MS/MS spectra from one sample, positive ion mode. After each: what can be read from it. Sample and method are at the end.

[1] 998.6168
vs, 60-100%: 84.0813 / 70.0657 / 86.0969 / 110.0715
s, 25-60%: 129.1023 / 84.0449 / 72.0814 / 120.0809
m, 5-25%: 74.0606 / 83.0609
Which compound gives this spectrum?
Fragments with one fitting formula: 120.0809 C8H10N+, 110.0715 C5H8N3+, 86.0969 C5H12N+, 84.0813 C5H10N+, 84.0449 C4H6NO+, 83.0609 C4H7N2+, 74.0606 C3H8NO+, 72.0814 C4H10N+, 70.0657 C4H8N+. Retention time: 363 s.

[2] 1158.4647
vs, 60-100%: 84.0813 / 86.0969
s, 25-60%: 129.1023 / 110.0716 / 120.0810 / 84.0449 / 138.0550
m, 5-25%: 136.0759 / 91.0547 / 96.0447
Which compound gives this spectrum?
Fragments with one fitting formula: 136.0759 C8H10NO+, 120.0810 C8H10N+, 110.0716 C5H8N3+, 96.0447 C5H6NO+, 91.0547 C7H7+, 86.0969 C5H12N+, 84.0813 C5H10N+, 84.0449 C4H6NO+. Retention time: 355 s.

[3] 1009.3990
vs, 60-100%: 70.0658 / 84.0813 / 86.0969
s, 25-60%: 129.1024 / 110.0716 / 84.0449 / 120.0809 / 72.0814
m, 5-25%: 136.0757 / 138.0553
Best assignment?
Fragments with one fitting formula: 138.0553 C7H8NO2+, 120.0809 C8H10N+, 110.0716 C5H8N3+, 86.0969 C5H12N+, 84.0813 C5H10N+, 84.0449 C4H6NO+, 72.0814 C4H10N+, 70.0658 C4H8N+. Retention time: 356 s.

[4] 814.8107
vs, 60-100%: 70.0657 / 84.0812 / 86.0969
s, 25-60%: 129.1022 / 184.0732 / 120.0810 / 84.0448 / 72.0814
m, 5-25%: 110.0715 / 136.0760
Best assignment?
Fragments with one fitting formula: 136.0760 C8H10NO+, 120.0810 C8H10N+, 110.0715 C5H8N3+, 86.0969 C5H12N+, 84.0812 C5H10N+, 84.0448 C4H6NO+, 72.0814 C4H10N+, 70.0657 C4H8N+. Retention time: 364 s.

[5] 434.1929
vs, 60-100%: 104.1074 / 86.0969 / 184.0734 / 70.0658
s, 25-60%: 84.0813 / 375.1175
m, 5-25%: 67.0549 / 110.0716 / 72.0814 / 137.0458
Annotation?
Fragments with one fitting formula: 110.0716 C5H8N3+, 104.1074 C5H14NO+, 86.0969 C5H12N+, 84.0813 C5H10N+, 72.0814 C4H10N+, 70.0658 C4H8N+, 67.0549 C5H7+. Retention time: 135 s.

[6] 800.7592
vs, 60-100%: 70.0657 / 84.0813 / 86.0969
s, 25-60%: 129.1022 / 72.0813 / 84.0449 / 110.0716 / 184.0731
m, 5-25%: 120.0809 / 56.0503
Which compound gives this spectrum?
Fragments with one fitting formula: 120.0809 C8H10N+, 110.0716 C5H8N3+, 86.0969 C5H12N+, 84.0813 C5H10N+, 84.0449 C4H6NO+, 72.0813 C4H10N+, 70.0657 C4H8N+, 56.0503 C3H6N+. Retention time: 362 s.

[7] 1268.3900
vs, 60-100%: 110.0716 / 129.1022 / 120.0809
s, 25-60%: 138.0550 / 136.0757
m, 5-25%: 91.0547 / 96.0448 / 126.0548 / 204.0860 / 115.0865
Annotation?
Fragments with one fitting formula: 120.0809 C8H10N+, 115.0865 C5H11N2O+, 110.0716 C5H8N3+, 96.0448 C5H6NO+, 91.0547 C7H7+. Retention time: 360 s.

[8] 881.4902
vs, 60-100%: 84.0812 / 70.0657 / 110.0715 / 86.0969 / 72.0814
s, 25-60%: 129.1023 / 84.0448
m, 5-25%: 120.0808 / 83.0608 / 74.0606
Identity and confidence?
Fragments with one fitting formula: 120.0808 C8H10N+, 110.0715 C5H8N3+, 86.0969 C5H12N+, 84.0812 C5H10N+, 84.0448 C4H6NO+, 83.0608 C4H7N2+, 74.0606 C3H8NO+, 72.0814 C4H10N+, 70.0657 C4H8N+. Retention time: 366 s.

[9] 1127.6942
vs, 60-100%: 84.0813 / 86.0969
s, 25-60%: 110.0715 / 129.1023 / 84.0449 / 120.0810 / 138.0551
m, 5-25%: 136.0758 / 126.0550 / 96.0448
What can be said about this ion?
Fragments with one fitting formula: 120.0810 C8H10N+, 110.0715 C5H8N3+, 96.0448 C5H6NO+, 86.0969 C5H12N+, 84.0813 C5H10N+, 84.0449 C4H6NO+. Retention time: 357 s.

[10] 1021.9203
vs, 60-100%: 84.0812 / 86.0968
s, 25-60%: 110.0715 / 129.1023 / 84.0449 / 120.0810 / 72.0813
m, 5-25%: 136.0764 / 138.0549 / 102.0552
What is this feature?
Fragments with one fitting formula: 136.0764 C8H10NO+, 120.0810 C8H10N+, 110.0715 C5H8N3+, 102.0552 C4H8NO2+, 86.0968 C5H12N+, 84.0812 C5H10N+, 84.0449 C4H6NO+, 72.0813 C4H10N+. Retention time: 368 s.

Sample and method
Species: Mus musculus
Instrument: Q Exactive
Preparation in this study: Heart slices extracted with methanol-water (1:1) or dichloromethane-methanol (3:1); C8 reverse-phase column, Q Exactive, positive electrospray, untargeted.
Sample metadata: method: C8 column, positive mode, Q Exactive; latitude and longitude as deposited: 35.19 N, 97.44 W; extract: aqueous only, no organic extraction; material: heart slices
Data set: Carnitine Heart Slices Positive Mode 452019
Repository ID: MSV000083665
